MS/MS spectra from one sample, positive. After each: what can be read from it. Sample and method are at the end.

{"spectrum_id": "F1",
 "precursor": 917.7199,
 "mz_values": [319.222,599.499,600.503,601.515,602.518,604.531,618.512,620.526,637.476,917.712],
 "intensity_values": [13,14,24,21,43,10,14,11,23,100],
 "ion": ["C18H32NaO3+","","","","","","","","","C57H98NaO7+ (precursor)"]}
Interpretation: Ion formula probably C57H98NaO7+. The spectrum may be mixed. Retention 816 s. Energy setting: 27.

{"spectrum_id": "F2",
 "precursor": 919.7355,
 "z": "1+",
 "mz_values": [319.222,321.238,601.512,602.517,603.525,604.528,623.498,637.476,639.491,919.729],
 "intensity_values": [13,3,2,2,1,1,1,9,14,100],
 "ion": ["","","","","C37H72NaO4+","","","","","C57H100NaO7+ (precursor)"]}
Interpretation: Ion formula probably C57H100NaO7+. Retention 816 s. Energy setting: 27.

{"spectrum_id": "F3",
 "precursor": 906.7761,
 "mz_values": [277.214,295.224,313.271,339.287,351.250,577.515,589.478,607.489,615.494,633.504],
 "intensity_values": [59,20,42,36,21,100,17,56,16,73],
 "ion": ["C18H29O2+","C18H31O3+","C19H37O3+","C21H39O3+","C21H35O4+","C37H69O4+","C37H65O5+","C37H67O6+","","C39H69O6+"]}
Interpretation: Ion formula probably C55H104NO8+. Retention 816 s. Energy setting: 27.

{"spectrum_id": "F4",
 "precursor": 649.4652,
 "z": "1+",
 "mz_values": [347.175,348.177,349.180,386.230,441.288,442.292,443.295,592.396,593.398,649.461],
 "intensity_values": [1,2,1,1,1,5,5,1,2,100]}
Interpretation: Composition C42H64O3P+; not identified further. What was isolated is the M+2 isotope of that ion. Retention 816 s. Energy setting: 27.

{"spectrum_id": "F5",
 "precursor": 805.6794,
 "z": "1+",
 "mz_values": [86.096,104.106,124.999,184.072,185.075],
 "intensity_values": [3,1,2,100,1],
 "ion": ["","","","C5H15NO4P+",""]}
Interpretation: Ion C45H94N2O7P+, likely [M+H]+ of C45H93N2O7P; structure open. Retention 816 s. Energy setting: 27.

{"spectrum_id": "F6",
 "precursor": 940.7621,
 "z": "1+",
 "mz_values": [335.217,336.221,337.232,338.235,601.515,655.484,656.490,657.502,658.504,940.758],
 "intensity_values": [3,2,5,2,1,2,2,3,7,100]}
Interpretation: Ion formula probably C57H104NaO8+. Retention 816 s. Energy setting: 27.

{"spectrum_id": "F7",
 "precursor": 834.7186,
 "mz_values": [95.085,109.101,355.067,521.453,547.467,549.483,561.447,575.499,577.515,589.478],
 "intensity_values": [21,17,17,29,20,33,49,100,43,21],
 "ion": ["C7H11+","C8H13+","","C33H61O4+","C35H63O4+","C35H65O4+","C35H61O5+","C37H67O4+","C37H69O4+","C37H65O5+"]}
Interpretation: Ion formula probably C51H96NO7+. Retention 817 s. Energy setting: 27.

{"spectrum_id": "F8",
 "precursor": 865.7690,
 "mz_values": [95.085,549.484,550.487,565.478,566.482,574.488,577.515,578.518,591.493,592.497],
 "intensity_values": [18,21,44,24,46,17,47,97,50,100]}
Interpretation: Composition C53H102NO7+; not identified further. What was isolated is the M+1 isotope of that ion. Retention 817 s. Energy setting: 27.

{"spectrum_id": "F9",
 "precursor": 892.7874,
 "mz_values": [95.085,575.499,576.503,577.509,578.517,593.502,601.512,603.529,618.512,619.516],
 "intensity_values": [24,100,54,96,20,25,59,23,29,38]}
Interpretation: Composition C55H104NO7+; not identified further. Class: Glycerolipids. What was isolated is the M+2 isotope of that ion. Retention 818 s. Energy setting: 27.

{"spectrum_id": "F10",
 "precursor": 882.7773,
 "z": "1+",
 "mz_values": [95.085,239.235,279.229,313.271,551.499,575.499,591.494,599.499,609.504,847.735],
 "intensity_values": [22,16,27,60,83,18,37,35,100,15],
 "ion": ["C7H11+","C16H31O+","C18H31O2+","C19H37O3+","C35H67O4+","","","","C37H69O6+","C53H99O7+"]}
Interpretation: Ion formula probably C53H104NO8+. Retention 818 s. Energy setting: 27.
Possible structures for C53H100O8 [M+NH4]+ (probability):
  1,3-bis(hexadecanoylperoxy)propan-2-yl (Z)-octadec-9-enoate, CCCCCCCCC=CCCCCCCCC(=O)OC(COOC(=O)CCCCCCCCCCCCCCC)COOC(=O)CCCCCCCCCCCCCCC 15%
  CCCCCCCCCCCC(=O)OCC(COC(=O)CCCCCCCCCCC)(COC(=O)CCCCCCCCCCC)COC(=O)CCCCCCCCCCC 3%
  other 82%

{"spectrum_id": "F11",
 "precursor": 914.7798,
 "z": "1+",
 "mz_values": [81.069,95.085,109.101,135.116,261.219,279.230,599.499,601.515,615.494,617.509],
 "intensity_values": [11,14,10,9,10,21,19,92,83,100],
 "ion": ["C6H9+","C7H11+","C8H13+","C10H15+","C18H29O+","C18H31O2+","C39H67O4+","C39H69O4+","C39H67O5+","C39H69O5+"]}
Interpretation: Ion formula probably C57H104NO7+. Retention 819 s. Energy setting: 27.

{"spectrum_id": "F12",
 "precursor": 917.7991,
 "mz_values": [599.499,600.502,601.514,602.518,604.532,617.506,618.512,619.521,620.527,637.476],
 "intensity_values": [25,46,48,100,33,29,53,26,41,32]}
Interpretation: Ion formula probably C57H106NO7+. Retention 819 s. Energy setting: 27.

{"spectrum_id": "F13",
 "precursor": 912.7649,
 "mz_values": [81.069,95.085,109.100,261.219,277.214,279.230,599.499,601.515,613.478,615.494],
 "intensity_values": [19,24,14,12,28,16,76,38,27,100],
 "ion": ["C6H9+","C7H11+","C8H13+","C18H29O+","C18H29O2+","C18H31O2+","C39H67O4+","C39H69O4+","C39H65O5+","C39H67O5+"]}
Interpretation: Ion formula probably C57H102NO7+. Retention 819 s. Energy setting: 27.

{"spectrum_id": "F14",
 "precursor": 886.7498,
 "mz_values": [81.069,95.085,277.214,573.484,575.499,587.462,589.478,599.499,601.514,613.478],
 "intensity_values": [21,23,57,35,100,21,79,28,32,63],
 "ion": ["C6H9+","C7H11+","C18H29O2+","C37H65O4+","C37H67O4+","C37H63O5+","C37H65O5+","C39H67O4+","C39H69O4+","C39H65O5+"]}
Interpretation: Ion formula probably C55H100NO7+. Retention 820 s. Energy setting: 27.

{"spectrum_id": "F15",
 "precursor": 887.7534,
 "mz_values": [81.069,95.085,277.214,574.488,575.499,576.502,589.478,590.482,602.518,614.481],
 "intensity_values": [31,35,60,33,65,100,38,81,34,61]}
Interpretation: Composition C55H100NO7+; not identified further. What was isolated is the M+1 isotope of that ion. Retention 820 s. Energy setting: 27.

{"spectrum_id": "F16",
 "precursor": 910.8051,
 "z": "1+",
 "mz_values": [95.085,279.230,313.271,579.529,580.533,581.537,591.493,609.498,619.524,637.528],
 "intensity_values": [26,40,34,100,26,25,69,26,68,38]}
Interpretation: Ion formula probably C55H106NO8+. What was isolated is the M+2 isotope of that ion. Retention 820 s. Energy setting: 27.

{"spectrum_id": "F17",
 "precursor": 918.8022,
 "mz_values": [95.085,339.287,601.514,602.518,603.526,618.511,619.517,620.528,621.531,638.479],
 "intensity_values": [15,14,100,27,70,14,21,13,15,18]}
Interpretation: Composition C57H106NO7+; not identified further. Class: Glycerolipids. What was isolated is the M+2 isotope of that ion. Retention 820 s. Energy setting: 27.

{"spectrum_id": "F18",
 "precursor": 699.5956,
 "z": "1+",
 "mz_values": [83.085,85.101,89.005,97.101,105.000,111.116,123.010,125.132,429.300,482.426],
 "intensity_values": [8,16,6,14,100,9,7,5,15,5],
 "ion": ["C6H11+","C6H13+","C3H5OS+","C7H13+","C3H5O2S+","C8H15+","C3H7O3S+","C9H17+","C24H45O4S+",""]}
Interpretation: Ion formula probably C42H83O5S+. Retention 822 s. Energy setting: 27.
Possible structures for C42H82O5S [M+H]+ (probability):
  octadecyl 3-(3-octadecoxy-3-oxopropyl)sulfinylpropanoate, CCCCCCCCCCCCCCCCCCOC(=O)CCS(=O)CCC(=O)OCCCCCCCCCCCCCCCCCC 23%
  CC(C)CCCCCCCCCCCCCCCOC(=O)CC[S+]([O-])CCC(=O)OCCCCCCCCCCCCCCCC(C)C (in silico) 3%
  other 74%

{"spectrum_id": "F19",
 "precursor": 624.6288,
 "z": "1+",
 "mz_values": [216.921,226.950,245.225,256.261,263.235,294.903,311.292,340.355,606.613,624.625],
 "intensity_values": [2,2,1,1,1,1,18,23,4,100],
 "ion": ["","","C18H29+","C16H34NO+","C18H31O+","","C20H39O2+","C22H46NO+","C40H80NO2+","C40H82NO3+ (precursor)"]}
Interpretation: Ion C40H82NO3+, likely [M+H]+ of C40H81NO3; structure open. Retention 822 s. Energy setting: 27.
Possible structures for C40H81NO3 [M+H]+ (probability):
  2-[2-hydroxyethyl(octadecyl)amino]ethyl octadecanoate, CCCCCCCCCCCCCCCCCCN(CCO)CCOC(=O)CCCCCCCCCCCCCCCCC 30%
  other 70%

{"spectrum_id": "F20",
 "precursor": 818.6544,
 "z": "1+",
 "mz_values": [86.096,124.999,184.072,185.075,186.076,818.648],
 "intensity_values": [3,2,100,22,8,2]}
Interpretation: Lipid PC 38:1 (C46H90NO8P, [M+H]+); chains and positions are not fixed. What was isolated is the M+2 isotope of that ion. Retention 822 s. Energy setting: 27.

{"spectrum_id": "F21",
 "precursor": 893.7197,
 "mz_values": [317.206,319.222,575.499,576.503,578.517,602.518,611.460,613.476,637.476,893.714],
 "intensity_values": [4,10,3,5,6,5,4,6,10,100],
 "ion": ["C18H30NaO3+","C18H32NaO3+","","","","","","","C39H66NaO5+","C55H98NaO7+ (precursor)"]}
Interpretation: Ion formula probably C55H98NaO7+. Retention 822 s. Energy setting: 27.

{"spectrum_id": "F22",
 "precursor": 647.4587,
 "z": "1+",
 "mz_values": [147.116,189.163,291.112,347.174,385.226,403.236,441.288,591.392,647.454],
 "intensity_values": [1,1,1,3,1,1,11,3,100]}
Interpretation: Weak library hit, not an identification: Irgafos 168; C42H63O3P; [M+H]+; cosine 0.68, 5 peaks. Formula candidates: C42H64O3P+ (score 0.34, explains 100%). Losses from the precursor: C4H8 to 591.392. Small ions: 147.116 C11H15+. Retention 823 s. Energy setting: 27.

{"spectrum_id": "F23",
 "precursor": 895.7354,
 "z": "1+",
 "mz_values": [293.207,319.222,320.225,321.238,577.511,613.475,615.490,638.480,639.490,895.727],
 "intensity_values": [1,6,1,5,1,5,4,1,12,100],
 "ion": ["C16H30NaO3+","","","","","","","","C39H68NaO5+","C55H100NaO7+ (precursor)"]}
Interpretation: Ion formula probably C55H100NaO7+. Retention 823 s. Energy setting: 27.

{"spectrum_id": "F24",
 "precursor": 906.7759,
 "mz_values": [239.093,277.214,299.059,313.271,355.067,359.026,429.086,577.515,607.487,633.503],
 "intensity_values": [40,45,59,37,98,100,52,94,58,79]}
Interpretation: No annotation. The spectrum may be mixed. Retention 823 s. Energy setting: 27.

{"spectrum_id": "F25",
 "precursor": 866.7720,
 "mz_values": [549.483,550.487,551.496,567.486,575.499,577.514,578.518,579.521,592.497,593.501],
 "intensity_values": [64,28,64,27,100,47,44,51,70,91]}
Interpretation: Ion formula probably C53H102NO7+. What was isolated is the M+2 isotope of that ion. Retention 824 s. Energy setting: 27.

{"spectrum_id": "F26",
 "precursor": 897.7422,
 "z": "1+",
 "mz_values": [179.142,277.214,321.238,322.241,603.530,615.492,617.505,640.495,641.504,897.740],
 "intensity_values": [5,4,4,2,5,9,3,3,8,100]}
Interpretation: Not annotated. Retention 824 s. Energy setting: 27.

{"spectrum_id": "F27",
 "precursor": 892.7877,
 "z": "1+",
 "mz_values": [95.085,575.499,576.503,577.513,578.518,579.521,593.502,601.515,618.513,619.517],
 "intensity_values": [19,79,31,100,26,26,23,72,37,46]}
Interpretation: Composition C55H104NO7+; not identified further. Class: Glycerolipids. What was isolated is the M+2 isotope of that ion. Retention 824 s. Energy setting: 27.

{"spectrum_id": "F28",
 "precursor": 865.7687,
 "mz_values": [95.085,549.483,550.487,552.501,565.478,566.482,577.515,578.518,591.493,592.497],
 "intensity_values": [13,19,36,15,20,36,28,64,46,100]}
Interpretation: Ion formula probably C53H102NO7+. What was isolated is the M+1 isotope of that ion. Retention 825 s. Energy setting: 27.

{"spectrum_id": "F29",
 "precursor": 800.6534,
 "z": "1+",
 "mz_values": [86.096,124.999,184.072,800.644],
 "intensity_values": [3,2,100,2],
 "ion": ["","","C5H15NO4P+","C46H91NO7P+ (precursor)"]}
Interpretation: Probably PC O-38:2, C46H90NO7P, as [M+H]+. Retention 826 s. Energy setting: 27.

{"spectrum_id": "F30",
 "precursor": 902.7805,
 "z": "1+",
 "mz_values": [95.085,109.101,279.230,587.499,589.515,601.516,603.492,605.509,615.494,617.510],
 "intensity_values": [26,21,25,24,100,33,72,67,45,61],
 "ion": ["C7H11+","C8H13+","C18H31O2+","C38H67O4+","C38H69O4+","C39H69O4+","C38H67O5+","C38H69O5+","C39H67O5+","C39H69O5+"]}
Interpretation: Ion formula probably C56H104NO7+. Retention 826 s. Energy setting: 27.

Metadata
Sample origin: Helicoverpa armigera
Acquired on: Thermo Fusion Tribrid Orbitrap
Treatment: artificial diet (control)
Method: positive mode
Time: late response (48 h)
Material: whole larvae
Medium: artificial diet
Sample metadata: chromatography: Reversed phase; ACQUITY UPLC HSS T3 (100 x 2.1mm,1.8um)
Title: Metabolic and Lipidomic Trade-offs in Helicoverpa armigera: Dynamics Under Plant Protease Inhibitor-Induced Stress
